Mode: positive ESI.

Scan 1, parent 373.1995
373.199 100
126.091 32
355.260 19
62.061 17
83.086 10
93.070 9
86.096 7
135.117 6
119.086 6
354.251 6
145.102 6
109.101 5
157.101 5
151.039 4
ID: By mass alone: 157.101 C12H13+, 145.102 C11H13+, 135.117 C10H15+, 126.091 C7H12NO+, 119.086 C9H11+, 109.101 C8H13+, 93.070 C7H9+, 86.096 C5H12N+, 83.086 C6H11+, 62.061 C2H8NO+. Commonly read as 86.096 (leucine or isoleucine immonium), though other structures fit. Observed at 3.8 min.

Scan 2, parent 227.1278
227.128 100 C12H19O4+ precursor
163.112 99 C11H15O+
135.117 61 C10H15+
145.101 33 C11H13+
95.085 33 C7H11+
181.122 24 C11H17O2+
169.070 23
107.086 19 C8H11+
93.070 17 C7H9+
81.070 15 C6H9+
84.960 14
162.008 14
163.941 13
79.054 13 C6H7+
ID: Ion C12H19O4+, likely [M+H]+ of C12H18O4; structure open. Estimated probability 0.88. Observed at 3.9 min.

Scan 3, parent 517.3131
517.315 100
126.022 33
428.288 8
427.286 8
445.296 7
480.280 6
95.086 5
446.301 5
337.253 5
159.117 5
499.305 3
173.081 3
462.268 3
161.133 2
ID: Tentative composition C28H46NaO7+. A better scan would help confirm this. Observed at 3.8 min.

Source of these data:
Species: Rattus norvegicus
Instrument: maXis
Study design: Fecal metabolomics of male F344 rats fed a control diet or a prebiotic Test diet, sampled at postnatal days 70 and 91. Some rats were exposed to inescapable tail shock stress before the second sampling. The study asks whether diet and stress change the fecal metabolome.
Material: feces
Method: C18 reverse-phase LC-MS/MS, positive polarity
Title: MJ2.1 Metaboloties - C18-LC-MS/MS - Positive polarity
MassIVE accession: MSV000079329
